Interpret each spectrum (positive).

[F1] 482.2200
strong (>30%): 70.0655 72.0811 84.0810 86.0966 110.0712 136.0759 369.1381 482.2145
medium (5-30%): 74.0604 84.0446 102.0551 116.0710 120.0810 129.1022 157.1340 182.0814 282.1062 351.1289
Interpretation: Small ions: 157.1340 C8H17N2O+, 136.0759 C8H10NO+, 120.0810 C8H10N+, 116.0710 C5H10NO2+, 110.0712 C5H8N3+, 102.0551 C4H8NO2+, 86.0966 C5H12N+, 84.0810 C5H10N+, 84.0446 C4H6NO+, 74.0604 C3H8NO+, 72.0811 C4H10N+, 70.0655 C4H8N+. Often a marker: 136.0759 (tyrosine immonium), 110.0712 (histidine immonium), 86.0966 (leucine or isoleucine immonium); isomers are possible. RT = 124 s

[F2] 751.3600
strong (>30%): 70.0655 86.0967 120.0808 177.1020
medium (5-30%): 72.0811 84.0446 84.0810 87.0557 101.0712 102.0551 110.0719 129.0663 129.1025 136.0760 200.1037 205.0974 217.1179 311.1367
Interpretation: Small ions: 136.0760 C8H10NO+, 129.0663 C5H9N2O2+, 120.0808 C8H10N+, 102.0551 C4H8NO2+, 101.0712 C4H9N2O+, 87.0557 C3H7N2O+, 86.0967 C5H12N+, 84.0810 C5H10N+, 84.0446 C4H6NO+, 72.0811 C4H10N+, 70.0655 C4H8N+. Often a marker: 136.0760 (tyrosine immonium), 120.0808 (phenylalanine immonium), 86.0967 (leucine or isoleucine immonium); isomers are possible. RT = 164 s

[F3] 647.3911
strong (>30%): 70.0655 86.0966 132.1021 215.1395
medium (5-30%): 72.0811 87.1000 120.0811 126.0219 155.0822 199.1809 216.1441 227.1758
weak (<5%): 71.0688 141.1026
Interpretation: Candidate ion formulas, none certain: C35H55N2O9+ (score 0.14, explains 86%). Small ions: 155.0822 C7H11N2O2+, 132.1021 C6H14NO2+, 120.0811 C8H10N+, 86.0966 C5H12N+, 72.0811 C4H10N+, 70.0655 C4H8N+. Often a marker: 86.0966 (leucine or isoleucine immonium), 70.0655 (proline immonium); isomers are possible. RT = 228 s

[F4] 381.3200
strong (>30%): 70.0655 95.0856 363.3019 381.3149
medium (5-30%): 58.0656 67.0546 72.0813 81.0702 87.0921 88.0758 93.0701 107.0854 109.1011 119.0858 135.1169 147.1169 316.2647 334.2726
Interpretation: Small ions: 147.1169 C11H15+, 135.1169 C10H15+, 119.0858 C9H11+, 109.1011 C8H13+, 107.0854 C8H11+, 95.0856 C7H11+, 93.0701 C7H9+, 88.0758 C4H10NO+, 87.0921 C4H11N2+, 81.0702 C6H9+, 72.0813 C4H10N+, 70.0655 C4H8N+, 67.0546 C5H7+, 58.0656 C3H8N+. Often a marker: 70.0655 (proline immonium); isomers are possible. RT = 268 s

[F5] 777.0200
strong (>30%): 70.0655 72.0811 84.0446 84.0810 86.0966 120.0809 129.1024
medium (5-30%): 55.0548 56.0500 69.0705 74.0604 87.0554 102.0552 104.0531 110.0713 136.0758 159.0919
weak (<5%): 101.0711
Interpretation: Small ions: 159.0919 C10H11N2+, 136.0758 C8H10NO+, 120.0809 C8H10N+, 110.0713 C5H8N3+, 102.0552 C4H8NO2+, 87.0554 C3H7N2O+, 86.0966 C5H12N+, 84.0810 C5H10N+, 84.0446 C4H6NO+, 74.0604 C3H8NO+, 72.0811 C4H10N+, 70.0655 C4H8N+, 69.0705 C5H9+, 56.0500 C3H6N+, 55.0548 C4H7+. Often a marker: 136.0758 (tyrosine immonium), 120.0809 (phenylalanine immonium), 110.0713 (histidine immonium); isomers are possible. RT = 283 s

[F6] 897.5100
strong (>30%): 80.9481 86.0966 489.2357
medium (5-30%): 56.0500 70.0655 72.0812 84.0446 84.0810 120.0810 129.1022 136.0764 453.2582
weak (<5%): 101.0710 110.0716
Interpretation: Small ions: 136.0764 C8H10NO+, 120.0810 C8H10N+, 86.0966 C5H12N+, 84.0810 C5H10N+, 84.0446 C4H6NO+, 72.0812 C4H10N+, 70.0655 C4H8N+, 56.0500 C3H6N+. Often a marker: 120.0810 (phenylalanine immonium), 86.0966 (leucine or isoleucine immonium), 84.0810 (lysine or pipecolate immonium); isomers are possible. RT = 304 s

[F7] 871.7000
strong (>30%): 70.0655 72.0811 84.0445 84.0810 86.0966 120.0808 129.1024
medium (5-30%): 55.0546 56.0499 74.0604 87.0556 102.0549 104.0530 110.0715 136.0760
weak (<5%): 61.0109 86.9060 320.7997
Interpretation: Small ions: 136.0760 C8H10NO+, 120.0808 C8H10N+, 110.0715 C5H8N3+, 102.0549 C4H8NO2+, 87.0556 C3H7N2O+, 86.0966 C5H12N+, 84.0810 C5H10N+, 84.0445 C4H6NO+, 74.0604 C3H8NO+, 72.0811 C4H10N+, 70.0655 C4H8N+, 56.0499 C3H6N+, 55.0546 C4H7+. Often a marker: 136.0760 (tyrosine immonium), 120.0808 (phenylalanine immonium), 110.0715 (histidine immonium); isomers are possible. RT = 311 s

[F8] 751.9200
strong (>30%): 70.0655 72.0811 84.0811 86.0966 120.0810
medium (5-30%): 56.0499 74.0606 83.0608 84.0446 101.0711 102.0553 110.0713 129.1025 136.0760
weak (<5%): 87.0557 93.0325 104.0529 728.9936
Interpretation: Small ions: 136.0760 C8H10NO+, 120.0810 C8H10N+, 110.0713 C5H8N3+, 102.0553 C4H8NO2+, 101.0711 C4H9N2O+, 86.0966 C5H12N+, 84.0811 C5H10N+, 84.0446 C4H6NO+, 83.0608 C4H7N2+, 74.0606 C3H8NO+, 72.0811 C4H10N+, 70.0655 C4H8N+, 56.0499 C3H6N+. Often a marker: 136.0760 (tyrosine immonium), 120.0810 (phenylalanine immonium), 86.0966 (leucine or isoleucine immonium); isomers are possible. RT = 321 s

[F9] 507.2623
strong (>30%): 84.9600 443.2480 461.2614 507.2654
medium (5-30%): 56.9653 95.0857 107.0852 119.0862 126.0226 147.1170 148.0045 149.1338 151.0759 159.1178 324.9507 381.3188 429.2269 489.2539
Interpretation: Mass differences fit H2O to 489.2539, CH2O2 + H2O to 443.2480. Small ions: 159.1178 C12H15+, 147.1170 C11H15+, 119.0862 C9H11+, 107.0852 C8H11+, 95.0857 C7H11+. RT = 330 s

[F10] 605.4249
strong (>30%): 605.4250 [C35H58N4NaOS+ (precursor)]
medium (5-30%): 104.1071 [C5H14NO+] 276.0157 380.3073 477.2281 499.8253 524.5187
Interpretation: Tentative composition C35H58N4NaOS+. This scan alone may not settle the call. RT = 415 s

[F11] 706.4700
strong (>30%): 184.0735 [C5H15NO4P+]
medium (5-30%): 86.0966 [C5H12N+] 185.0772 186.0774
weak (<5%): 59.0496 [C3H7O+] 125.0001
Interpretation: Composition C36H69NO10P+; not identified further. RT = 529 s

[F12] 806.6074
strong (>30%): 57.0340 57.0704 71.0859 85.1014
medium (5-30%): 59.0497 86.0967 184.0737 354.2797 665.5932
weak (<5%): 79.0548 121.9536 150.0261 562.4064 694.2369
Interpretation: Small ions: 86.0967 C5H12N+, 85.1014 C6H13+, 71.0859 C5H11+, 59.0497 C3H7O+, 57.0704 C4H9+, 57.0340 C3H5O+. RT = 531 s

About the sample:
Organism or sample type: Mus musculus
Instrument: Q Exactive
Extract: methanol-water (1:1)
Method: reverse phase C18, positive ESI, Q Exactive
Material: ileum
Study: ABX 3D Mouse Plates 1-16
Tags: 3DMouse
